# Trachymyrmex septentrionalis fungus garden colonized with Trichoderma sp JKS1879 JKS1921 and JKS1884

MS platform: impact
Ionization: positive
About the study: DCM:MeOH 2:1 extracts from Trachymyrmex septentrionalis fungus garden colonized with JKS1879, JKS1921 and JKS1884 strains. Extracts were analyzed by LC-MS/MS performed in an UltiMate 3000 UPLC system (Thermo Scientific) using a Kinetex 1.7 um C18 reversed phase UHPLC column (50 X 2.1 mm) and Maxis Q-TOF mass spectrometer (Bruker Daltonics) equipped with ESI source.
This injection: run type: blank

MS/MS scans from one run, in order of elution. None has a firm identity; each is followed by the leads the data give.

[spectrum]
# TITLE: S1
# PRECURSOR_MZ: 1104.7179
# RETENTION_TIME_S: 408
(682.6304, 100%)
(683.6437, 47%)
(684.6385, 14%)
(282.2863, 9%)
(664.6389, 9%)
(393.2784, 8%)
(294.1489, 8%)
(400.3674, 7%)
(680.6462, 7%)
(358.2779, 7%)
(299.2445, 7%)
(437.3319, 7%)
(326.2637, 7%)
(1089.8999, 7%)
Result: Fragments: 682.6304 C42H85NO3P+, 358.2779 C23H36NO2+. Tentative composition C54H107NO19P+. Estimated probability 0.58.
Structure candidates for C54H106NO19P [M+H]+, most likely first: MIPC-D (C24), CCCCCCCCCCCCCCCCCCCCCC(O)C(O)C(=O)NC(COP(=O)(O)OC1C(O)C(O)C(O)C(O)C1OC1OC(CO)C(O)C(O)C1O)C(O)C(O)CCCCCCCCCCCCCC, p=21% | something else, p=79%

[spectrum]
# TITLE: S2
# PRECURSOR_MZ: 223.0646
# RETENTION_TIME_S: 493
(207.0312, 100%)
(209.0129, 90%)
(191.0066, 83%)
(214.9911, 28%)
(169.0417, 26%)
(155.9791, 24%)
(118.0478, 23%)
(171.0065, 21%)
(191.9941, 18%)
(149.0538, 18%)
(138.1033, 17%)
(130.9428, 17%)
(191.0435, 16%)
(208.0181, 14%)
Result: Tentative composition C13H13NaP+. Possibly formed in the source. Much of the strong signal is not assigned to this ion.

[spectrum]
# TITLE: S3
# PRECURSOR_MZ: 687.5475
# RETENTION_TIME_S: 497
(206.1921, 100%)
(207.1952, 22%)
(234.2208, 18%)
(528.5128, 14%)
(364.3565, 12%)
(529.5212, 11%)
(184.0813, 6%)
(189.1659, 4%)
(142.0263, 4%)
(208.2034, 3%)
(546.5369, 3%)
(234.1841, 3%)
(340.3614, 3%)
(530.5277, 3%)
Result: Fragment formulas: 364.3565 C24H46NO+, 206.1921 C14H24N+. Likely the lipid PE-Cer 36:2;O2 (C38H75N2O6P, [M+H]+). Estimated probability 0.78.

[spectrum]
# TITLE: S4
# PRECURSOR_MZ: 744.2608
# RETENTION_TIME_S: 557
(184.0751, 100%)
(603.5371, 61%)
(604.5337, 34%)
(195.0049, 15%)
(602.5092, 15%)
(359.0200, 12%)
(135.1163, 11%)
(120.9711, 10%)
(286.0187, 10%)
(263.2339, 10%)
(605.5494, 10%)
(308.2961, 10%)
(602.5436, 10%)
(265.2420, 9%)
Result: No confident match or formula.

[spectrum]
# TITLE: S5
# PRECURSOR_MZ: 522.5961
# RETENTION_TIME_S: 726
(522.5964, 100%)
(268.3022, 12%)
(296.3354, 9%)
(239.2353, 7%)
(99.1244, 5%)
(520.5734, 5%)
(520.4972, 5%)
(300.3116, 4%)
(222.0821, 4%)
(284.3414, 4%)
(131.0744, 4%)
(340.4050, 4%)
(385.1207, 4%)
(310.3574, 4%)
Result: Tentative composition C36H76N+.
